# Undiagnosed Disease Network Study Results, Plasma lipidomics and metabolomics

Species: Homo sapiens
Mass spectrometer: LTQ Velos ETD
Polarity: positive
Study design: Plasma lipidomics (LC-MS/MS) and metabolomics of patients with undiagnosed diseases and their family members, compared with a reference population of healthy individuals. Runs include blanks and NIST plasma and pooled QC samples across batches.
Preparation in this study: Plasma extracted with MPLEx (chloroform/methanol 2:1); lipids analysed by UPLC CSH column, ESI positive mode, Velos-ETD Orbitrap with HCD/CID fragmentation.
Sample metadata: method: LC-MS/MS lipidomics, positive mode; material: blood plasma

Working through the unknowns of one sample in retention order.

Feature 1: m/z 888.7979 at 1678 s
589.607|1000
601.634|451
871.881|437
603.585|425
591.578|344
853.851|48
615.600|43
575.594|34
Ion formula probably C56H106NO6+. Some main peaks are unassigned, so the spectrum may be mixed.

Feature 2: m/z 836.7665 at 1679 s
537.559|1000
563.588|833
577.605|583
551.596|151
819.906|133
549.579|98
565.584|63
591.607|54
Ion formula probably C52H102NO6+. A better scan would help confirm this.

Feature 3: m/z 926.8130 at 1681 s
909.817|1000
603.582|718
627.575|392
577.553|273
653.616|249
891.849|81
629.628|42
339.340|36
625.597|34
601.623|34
Ion formula probably C59H108NO6+. A better scan would help confirm this.

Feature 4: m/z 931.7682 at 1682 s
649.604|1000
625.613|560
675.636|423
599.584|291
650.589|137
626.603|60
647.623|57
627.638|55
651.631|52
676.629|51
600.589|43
The ion is C59H104NaO6+. A better scan would help confirm this.

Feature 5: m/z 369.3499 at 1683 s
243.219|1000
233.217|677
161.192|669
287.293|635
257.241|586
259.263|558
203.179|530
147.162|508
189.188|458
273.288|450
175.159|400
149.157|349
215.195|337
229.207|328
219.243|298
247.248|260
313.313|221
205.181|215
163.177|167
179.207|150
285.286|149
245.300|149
Ion formula probably C27H45+. A better scan would help confirm this. Some main peaks are unassigned, so the spectrum may be mixed.

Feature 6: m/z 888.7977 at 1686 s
589.606|1000
601.617|951
591.594|820
871.833|780
603.604|326 <C41H79O2+>
615.596|203 <C41H77NO2+•>
575.576|108 <C39H75O2+>
853.897|96
577.583|90
587.593|57
617.636|36
Ion formula probably C56H106NO6+. Confidence 0.77.

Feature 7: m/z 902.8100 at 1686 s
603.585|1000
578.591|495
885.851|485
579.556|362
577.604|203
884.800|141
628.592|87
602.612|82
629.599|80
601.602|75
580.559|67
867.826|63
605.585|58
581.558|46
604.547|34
Ion formula probably C57H108NO6+. A better scan would help confirm this.

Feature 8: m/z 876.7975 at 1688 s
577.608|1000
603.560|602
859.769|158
Ion formula probably C55H106NO6+.

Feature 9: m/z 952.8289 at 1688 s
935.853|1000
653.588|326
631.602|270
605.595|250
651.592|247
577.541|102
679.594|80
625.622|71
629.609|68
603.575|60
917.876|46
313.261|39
Ion formula probably C61H110NO6+.

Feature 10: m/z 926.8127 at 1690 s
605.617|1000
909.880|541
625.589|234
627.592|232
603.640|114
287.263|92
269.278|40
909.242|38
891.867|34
Ion formula probably C59H108NO6+. A better scan would help confirm this.

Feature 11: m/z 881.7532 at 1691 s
599.594|1000 <C38H79O4+>
625.632|684
577.607|87
600.591|75
603.626|59
626.603|56
Likely formula C55H102O6 ([M+Na]+, ion C55H102NaO6+). Class: Glycerolipids. A better scan would help confirm this. Confidence 0.90.

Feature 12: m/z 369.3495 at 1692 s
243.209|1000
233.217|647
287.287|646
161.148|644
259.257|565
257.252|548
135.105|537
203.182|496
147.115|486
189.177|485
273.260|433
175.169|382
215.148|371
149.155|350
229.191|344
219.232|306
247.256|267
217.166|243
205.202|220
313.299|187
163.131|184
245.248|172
Ion formula probably C27H45+. A better scan would help confirm this. Some main peaks are unassigned, so the spectrum may be mixed.

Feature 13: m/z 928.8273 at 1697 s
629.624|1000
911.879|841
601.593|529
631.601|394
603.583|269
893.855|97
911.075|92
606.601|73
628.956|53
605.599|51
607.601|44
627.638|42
The ion is C59H110NO6+. A better scan would help confirm this.

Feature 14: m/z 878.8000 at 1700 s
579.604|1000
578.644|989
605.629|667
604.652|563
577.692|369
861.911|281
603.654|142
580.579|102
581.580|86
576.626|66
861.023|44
Ion formula probably C55H106NO6+. What was isolated is the M+2 isotope of that ion.

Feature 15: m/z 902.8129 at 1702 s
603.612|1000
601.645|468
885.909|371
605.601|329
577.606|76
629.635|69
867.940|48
Ion formula probably C57H108NO6+.

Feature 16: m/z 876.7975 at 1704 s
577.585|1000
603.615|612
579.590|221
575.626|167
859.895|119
The ion is C55H106NO6+. A better scan would help confirm this. Some main peaks are unassigned, so the spectrum may be mixed.

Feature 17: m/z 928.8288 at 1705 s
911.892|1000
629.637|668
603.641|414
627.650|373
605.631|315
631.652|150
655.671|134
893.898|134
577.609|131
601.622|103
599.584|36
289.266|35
Ion formula probably C59H110NO6+.

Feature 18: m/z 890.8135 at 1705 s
591.643|1000 <C41H83O+>
603.598|518
873.870|142
617.641|60
577.607|50
Ion formula probably C56H108NO6+.

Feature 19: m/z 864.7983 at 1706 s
565.570|1000
591.607|728 <C40H79O2+>
577.590|570 <C39H77O2+>
847.859|124
563.630|73
605.607|45
The ion is C54H106NO6+. Class: Glycerolipids. A better scan would help confirm this. Confidence 0.97.

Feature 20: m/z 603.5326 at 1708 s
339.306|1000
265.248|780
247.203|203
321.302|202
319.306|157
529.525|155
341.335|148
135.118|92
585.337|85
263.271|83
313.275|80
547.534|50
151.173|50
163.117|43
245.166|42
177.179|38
Ion formula probably C39H71O4+.

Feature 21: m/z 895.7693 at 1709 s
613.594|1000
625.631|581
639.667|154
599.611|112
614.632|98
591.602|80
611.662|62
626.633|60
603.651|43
The ion is C56H104NaO6+. A better scan would help confirm this.

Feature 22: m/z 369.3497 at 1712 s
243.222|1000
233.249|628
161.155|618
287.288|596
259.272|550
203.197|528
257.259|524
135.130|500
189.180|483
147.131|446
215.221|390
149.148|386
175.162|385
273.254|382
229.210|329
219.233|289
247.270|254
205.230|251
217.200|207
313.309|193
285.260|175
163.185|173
The ion is C27H45+. A better scan would help confirm this. Some main peaks are unassigned, so the spectrum may be mixed.
